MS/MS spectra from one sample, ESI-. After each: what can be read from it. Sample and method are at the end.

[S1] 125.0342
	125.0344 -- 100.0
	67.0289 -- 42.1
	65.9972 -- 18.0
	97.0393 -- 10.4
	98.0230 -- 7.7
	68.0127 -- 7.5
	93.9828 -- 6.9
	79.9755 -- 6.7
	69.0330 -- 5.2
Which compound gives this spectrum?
Mass differences fit HCN to 98.0230, CO to 97.0393. It comes off at 22.3 min. Collision energy 35.

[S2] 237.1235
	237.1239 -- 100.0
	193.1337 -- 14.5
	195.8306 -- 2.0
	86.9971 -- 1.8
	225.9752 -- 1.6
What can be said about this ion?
Best ion formula, uncertain: C12H17N2O3-. A better scan would help confirm this. It comes off at 22.4 min. Collision energy 35.

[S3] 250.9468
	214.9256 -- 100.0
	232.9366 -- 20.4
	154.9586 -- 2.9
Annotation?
Reads as inorganic or metal-containing ion. It comes off at 22.4 min. Collision energy 35.

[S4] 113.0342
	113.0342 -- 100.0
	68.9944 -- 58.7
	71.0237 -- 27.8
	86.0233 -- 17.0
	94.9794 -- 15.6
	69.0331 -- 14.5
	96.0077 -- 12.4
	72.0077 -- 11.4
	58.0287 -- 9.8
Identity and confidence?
Mass differences fit NH3 to 96.0077, HCN to 86.0233, C2H2O to 71.0237. It comes off at 22.5 min. Collision energy 35.

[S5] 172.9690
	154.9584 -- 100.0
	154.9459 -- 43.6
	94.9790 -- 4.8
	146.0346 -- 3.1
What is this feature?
Reads as inorganic or metal-containing ion. It comes off at 22.5 min. Collision energy 35.

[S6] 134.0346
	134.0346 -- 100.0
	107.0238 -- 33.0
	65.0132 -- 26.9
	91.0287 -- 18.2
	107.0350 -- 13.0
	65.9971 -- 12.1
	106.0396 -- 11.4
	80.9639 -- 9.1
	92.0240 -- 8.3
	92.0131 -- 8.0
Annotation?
Mass differences fit HCN to 107.0238, CO to 106.0396, C2H2O to 92.0240, HNCO to 91.0287. It comes off at 22.5 min. Collision energy 35.

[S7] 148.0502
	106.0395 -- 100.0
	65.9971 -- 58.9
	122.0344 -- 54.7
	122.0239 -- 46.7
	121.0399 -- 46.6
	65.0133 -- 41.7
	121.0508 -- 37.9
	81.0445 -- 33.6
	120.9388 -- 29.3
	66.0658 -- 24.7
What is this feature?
Mass differences fit HCN to 121.0399, C2H2O to 106.0395. It comes off at 22.6 min. Collision energy 35.

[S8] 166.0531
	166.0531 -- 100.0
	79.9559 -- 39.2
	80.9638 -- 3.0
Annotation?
Reads as inorganic or metal-containing ion. A better scan would help confirm this. It comes off at 22.6 min. Collision energy 35.

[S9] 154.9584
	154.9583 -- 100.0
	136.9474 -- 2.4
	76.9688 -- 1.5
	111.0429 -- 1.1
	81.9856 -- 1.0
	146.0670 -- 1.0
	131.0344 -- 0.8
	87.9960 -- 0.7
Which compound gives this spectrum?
Reads as inorganic or metal-containing ion. It comes off at 22.6 min. Collision energy 35.

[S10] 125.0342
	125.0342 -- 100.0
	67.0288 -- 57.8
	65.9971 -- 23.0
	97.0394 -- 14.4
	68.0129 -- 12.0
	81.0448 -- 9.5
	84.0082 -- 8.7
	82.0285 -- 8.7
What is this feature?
Mass differences fit CO to 97.0394, HNCO to 82.0285, CO2 to 81.0448. It comes off at 22.7 min. Collision energy 35.

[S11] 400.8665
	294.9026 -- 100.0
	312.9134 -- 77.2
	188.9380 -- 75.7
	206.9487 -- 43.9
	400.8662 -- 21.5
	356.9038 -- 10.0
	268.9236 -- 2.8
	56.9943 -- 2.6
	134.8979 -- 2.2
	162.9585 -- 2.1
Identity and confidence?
Reads as inorganic or metal-containing ion. It comes off at 22.8 min. Collision energy 35.

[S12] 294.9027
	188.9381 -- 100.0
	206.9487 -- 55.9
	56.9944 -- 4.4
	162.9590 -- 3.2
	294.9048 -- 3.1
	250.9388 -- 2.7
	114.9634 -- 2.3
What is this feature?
Reads as inorganic or metal-containing ion. It comes off at 22.9 min. Collision energy 35.

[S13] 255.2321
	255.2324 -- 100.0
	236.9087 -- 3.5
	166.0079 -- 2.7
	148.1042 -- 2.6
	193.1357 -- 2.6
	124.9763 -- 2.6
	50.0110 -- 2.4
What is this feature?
Best ion formula, uncertain: C16H31O2-. It comes off at 22.9 min. Collision energy 35.

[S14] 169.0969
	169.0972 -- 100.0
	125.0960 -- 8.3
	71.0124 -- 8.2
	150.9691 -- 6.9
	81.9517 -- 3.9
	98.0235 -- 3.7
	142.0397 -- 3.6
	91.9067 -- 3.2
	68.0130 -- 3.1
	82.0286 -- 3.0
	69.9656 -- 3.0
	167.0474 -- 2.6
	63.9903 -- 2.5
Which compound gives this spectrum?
Best ion formula, uncertain: C8H13N2O2-. The call may need more than this one scan. It comes off at 22.9 min. Collision energy 35.

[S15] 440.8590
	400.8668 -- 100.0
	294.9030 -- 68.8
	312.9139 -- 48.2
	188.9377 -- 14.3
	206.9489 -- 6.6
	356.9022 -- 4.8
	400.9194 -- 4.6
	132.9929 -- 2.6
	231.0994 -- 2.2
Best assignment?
Reads as inorganic or metal-containing ion. It comes off at 22.9 min. Collision energy 35.

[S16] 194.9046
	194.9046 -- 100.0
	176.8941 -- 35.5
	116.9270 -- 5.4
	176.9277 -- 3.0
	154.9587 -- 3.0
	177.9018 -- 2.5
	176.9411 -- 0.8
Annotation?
Reads as inorganic or metal-containing ion. It comes off at 23.0 min. Collision energy 35.

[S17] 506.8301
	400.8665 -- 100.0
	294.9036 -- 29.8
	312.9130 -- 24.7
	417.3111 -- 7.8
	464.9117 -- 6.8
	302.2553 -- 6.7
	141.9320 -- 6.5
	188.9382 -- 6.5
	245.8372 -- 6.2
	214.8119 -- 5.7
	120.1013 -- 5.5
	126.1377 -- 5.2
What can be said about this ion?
Reads as inorganic or metal-containing ion. It comes off at 23.0 min. Collision energy 35.

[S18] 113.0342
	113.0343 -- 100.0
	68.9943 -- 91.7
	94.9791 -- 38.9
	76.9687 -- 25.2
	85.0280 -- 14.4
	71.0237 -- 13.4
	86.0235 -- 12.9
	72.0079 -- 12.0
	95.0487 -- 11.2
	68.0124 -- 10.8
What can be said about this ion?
Mass differences fit HCN to 86.0235, C2H2O to 71.0237, CH3NO to 68.0124. It comes off at 23.0 min. Collision energy 35.

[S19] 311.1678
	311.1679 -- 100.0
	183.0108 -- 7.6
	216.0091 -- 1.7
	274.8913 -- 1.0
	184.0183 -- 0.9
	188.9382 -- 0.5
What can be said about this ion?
Composition C17H27O3S-; not identified further. A better scan would help confirm this. It comes off at 23.0 min. Collision energy 35.

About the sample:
Source: Mus musculus
Mass spectrometer: Thermo Q Exactive Orbitrap
Study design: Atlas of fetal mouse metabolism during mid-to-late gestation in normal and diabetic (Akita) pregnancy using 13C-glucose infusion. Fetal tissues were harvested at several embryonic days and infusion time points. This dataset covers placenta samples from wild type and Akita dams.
Genotype: wild type
Method: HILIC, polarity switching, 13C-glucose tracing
Material: placenta
Sample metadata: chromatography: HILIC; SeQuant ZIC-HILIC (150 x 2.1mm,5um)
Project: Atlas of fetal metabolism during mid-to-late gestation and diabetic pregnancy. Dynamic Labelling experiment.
